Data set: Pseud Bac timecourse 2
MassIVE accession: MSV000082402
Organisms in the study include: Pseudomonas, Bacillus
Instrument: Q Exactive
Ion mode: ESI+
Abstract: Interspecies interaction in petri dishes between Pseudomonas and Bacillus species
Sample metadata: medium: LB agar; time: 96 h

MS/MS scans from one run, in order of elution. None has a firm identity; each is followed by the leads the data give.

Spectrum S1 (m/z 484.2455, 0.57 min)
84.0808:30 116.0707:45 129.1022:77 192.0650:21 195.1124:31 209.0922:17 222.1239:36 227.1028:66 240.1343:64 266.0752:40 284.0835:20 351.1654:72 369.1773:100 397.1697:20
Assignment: Fragments with one fitting formula: 129.1022 C6H13N2O+, 116.0707 C5H10NO2+, 84.0808 C5H10N+.

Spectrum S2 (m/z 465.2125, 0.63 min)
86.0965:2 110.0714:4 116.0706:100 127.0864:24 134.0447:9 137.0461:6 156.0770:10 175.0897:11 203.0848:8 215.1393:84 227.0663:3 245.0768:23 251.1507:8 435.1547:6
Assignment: Fragments with one fitting formula: 156.0770 C6H10N3O2+, 137.0461 C5H5N4O+, 127.0864 C6H11N2O+, 116.0706 C5H10NO2+.

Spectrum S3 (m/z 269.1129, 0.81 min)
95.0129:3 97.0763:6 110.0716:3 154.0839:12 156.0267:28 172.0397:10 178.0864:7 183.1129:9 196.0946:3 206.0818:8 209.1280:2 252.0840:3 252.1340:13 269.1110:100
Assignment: Precursor loses C3H2O3 to 183.1129. Fragments with one fitting formula: 110.0716 C5H8N3+, 97.0763 C5H9N2+, 95.0129 C5H3O2+.

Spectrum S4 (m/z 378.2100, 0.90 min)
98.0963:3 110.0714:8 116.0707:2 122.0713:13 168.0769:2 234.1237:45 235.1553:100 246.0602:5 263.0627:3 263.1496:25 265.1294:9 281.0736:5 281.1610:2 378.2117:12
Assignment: Fragments with one fitting formula: 122.0713 C6H8N3+, 110.0714 C5H8N3+.

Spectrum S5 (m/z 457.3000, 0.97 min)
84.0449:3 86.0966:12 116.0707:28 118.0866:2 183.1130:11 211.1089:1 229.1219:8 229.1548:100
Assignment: Possibly a dimer of the ion at 229.1548. Fragments with one fitting formula: 116.0707 C5H10NO2+, 86.0966 C5H12N+.

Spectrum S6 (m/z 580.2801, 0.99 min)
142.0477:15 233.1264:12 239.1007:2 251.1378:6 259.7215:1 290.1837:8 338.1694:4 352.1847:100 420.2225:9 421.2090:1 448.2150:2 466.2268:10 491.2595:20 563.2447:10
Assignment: Not annotated.

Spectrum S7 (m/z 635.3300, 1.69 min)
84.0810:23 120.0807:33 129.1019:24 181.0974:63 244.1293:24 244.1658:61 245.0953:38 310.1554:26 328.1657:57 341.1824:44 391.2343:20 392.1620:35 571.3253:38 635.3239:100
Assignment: Fragments with one fitting formula: 120.0807 C8H10N+, 84.0810 C5H10N+.

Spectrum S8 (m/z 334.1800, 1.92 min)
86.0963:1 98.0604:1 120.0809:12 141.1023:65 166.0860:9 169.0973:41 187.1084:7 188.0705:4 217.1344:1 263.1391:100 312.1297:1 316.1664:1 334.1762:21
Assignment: Ranked ion formulas (unconfirmed): C14H28N3O4S+, score 0.66. If right, neutral C14H27N3O4S, [M+H]+. Under C14H28N3O4S+: assigned ions: 187.1084 C8H15N2O3+, 169.0973 C8H13N2O2+, 166.0860 C9H12NO2+, 141.1023 C7H13N2O+, 120.0809 C8H10N+.
